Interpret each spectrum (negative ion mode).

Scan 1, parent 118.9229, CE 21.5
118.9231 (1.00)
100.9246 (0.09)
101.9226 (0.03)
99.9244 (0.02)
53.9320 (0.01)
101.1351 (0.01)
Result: Reads as inorganic or metal-containing ion. Confidence 0.65. The spectrum may be mixed. Eluted at 25.1 min.

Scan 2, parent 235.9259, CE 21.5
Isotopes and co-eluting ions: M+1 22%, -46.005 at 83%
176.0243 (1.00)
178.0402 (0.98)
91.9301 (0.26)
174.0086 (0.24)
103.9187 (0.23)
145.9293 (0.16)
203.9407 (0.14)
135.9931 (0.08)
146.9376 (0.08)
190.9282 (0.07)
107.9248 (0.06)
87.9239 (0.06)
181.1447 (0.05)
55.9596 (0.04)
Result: Reads as inorganic or metal-containing ion. Confidence 0.80. Eluted at 25.1 min.

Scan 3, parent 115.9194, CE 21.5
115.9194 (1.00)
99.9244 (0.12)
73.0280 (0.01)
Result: Reads as inorganic or metal-containing ion. A better scan would help confirm this. Confidence 0.78. Eluted at 25.2 min.

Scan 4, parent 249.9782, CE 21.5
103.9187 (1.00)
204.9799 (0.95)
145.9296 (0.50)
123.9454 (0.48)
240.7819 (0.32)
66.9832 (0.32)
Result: Reads as inorganic or metal-containing ion. Confidence 0.80. The spectrum may be mixed. Eluted at 25.1 min.

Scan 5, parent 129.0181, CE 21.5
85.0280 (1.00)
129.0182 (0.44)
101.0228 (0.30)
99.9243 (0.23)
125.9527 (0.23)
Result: Reads as inorganic or metal-containing ion. A better scan would help confirm this. Confidence 0.78. The spectrum may be mixed. Eluted at 25.2 min.

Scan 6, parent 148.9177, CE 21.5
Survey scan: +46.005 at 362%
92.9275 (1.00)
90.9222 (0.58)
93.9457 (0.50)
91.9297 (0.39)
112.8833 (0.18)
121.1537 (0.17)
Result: Reads as inorganic or metal-containing ion. Confidence 0.80. Eluted at 25.1 min.

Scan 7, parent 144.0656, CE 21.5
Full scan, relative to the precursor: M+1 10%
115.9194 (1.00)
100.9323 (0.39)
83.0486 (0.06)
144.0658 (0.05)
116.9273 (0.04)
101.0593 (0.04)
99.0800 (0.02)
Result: Reads as inorganic or metal-containing ion. Confidence 0.80. Eluted at 25.1 min.

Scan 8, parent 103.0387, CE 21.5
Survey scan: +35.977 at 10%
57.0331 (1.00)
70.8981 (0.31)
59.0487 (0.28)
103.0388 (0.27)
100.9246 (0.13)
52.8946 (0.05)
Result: Losses from the precursor: CO2 to 59.0487, CH2O2 to 57.0331. Formula: undetermined. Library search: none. Eluted at 25.1 min.

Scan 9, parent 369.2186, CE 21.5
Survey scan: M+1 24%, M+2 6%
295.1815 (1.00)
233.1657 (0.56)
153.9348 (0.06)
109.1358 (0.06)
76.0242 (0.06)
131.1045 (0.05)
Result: Tentative composition C22H29N2O3-. Confidence 0.73. Eluted at 25.1 min.
Peaks: 233.1657 C14H21N2O-; 295.1815 C19H23N2O- loss of C3H6O2

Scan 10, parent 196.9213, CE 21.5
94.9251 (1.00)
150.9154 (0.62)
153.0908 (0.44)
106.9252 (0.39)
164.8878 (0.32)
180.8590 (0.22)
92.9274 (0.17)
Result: Reads as inorganic or metal-containing ion. Confidence 0.80. The spectrum may be mixed. Eluted at 25.2 min.

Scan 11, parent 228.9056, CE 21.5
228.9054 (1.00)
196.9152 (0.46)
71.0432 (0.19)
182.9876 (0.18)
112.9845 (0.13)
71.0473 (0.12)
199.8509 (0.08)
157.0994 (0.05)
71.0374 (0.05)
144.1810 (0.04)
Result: Reads as inorganic or metal-containing ion. Confidence 0.80. The spectrum may be mixed. Eluted at 25.1 min.

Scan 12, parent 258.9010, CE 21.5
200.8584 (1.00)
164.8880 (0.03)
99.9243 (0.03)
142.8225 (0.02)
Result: Reads as inorganic or metal-containing ion. A better scan would help confirm this. Confidence 0.78. Eluted at 25.1 min.

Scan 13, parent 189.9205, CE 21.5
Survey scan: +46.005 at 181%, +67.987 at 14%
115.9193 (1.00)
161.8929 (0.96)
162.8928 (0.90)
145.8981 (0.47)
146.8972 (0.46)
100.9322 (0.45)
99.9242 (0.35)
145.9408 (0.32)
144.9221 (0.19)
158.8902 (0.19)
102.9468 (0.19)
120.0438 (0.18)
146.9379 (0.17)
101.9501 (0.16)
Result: Reads as inorganic or metal-containing ion. Confidence 0.80. Eluted at 25.1 min.

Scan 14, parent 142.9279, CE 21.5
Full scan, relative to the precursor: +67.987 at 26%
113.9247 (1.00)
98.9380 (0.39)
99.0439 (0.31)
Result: Reads as inorganic or metal-containing ion. Confidence 0.80. Eluted at 25.1 min.

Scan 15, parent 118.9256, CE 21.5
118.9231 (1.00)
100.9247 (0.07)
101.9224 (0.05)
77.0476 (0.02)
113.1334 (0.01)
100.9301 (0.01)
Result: Reads as inorganic or metal-containing ion. Confidence 0.65. The spectrum may be mixed. Eluted at 25.1 min.

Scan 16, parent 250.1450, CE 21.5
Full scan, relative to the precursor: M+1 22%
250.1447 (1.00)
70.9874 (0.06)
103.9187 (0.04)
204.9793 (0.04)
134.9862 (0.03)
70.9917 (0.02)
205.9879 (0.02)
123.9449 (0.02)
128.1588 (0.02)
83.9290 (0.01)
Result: Reads as inorganic or metal-containing ion. Confidence 0.80. Eluted at 25.1 min.

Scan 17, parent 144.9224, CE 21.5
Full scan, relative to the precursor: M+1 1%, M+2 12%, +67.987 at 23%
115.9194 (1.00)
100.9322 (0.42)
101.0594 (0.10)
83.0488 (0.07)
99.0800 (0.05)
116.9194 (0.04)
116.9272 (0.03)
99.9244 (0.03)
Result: Reads as inorganic or metal-containing ion. Confidence 0.80. Eluted at 25.2 min.

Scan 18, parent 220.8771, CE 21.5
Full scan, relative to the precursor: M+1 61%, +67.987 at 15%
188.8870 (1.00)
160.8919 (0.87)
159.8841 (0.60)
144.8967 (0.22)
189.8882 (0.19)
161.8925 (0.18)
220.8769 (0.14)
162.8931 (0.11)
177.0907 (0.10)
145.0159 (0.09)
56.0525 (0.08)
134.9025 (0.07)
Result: Reads as inorganic or metal-containing ion. Confidence 0.80. Eluted at 25.1 min.

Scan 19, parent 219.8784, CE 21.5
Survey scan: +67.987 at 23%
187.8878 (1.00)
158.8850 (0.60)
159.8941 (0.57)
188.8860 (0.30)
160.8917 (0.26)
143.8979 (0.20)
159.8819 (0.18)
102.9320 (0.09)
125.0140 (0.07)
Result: Reads as inorganic or metal-containing ion. Confidence 0.80. Eluted at 25.1 min.

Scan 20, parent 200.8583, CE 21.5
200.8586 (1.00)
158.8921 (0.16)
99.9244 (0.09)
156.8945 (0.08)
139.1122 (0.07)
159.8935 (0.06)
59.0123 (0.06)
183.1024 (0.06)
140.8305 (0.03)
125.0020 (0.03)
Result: Reads as inorganic or metal-containing ion. Confidence 0.80. The spectrum may be mixed. Eluted at 25.1 min.

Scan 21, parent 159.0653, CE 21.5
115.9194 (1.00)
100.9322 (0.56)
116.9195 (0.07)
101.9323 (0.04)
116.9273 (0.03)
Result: Reads as inorganic or metal-containing ion. Confidence 0.80. The spectrum may be mixed. Eluted at 25.1 min.

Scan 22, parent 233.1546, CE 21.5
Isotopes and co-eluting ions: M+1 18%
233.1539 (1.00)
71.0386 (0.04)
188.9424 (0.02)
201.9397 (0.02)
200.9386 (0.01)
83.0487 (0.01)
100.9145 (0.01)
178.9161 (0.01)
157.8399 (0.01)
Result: Reads as inorganic or metal-containing ion. A better scan would help confirm this. Confidence 0.78. Eluted at 25.1 min.

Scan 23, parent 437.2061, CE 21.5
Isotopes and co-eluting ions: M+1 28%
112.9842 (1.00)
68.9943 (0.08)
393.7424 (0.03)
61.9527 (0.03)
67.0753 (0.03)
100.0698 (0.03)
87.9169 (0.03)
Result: Tentative composition C23H30N2NaO5-. This ion alone may not settle the call. Eluted at 25.1 min.

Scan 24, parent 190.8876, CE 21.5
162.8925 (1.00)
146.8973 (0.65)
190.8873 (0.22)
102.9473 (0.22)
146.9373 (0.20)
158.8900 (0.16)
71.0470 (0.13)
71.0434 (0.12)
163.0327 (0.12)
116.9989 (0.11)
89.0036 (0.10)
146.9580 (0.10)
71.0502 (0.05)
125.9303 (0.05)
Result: Reads as inorganic or metal-containing ion. Confidence 0.80. The spectrum may be mixed. Eluted at 25.1 min.

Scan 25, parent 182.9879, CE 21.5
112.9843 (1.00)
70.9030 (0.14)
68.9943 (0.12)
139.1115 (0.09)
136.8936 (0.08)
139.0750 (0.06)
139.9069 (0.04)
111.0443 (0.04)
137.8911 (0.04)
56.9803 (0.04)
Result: Reads as inorganic or metal-containing ion. A better scan would help confirm this. Confidence 0.78. The spectrum may be mixed. Eluted at 25.2 min.

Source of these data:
Organism: Solanum lycopersicum
Mass spectrometer: Thermo Q Exactive Plus Orbitrap
Sample: strain: Moneymaker; extract: isopropanol/chloroform/methanol lipid extraction; treatment: control (no waterlogging); material: roots; method: C30 reversed phase, negative mode
Data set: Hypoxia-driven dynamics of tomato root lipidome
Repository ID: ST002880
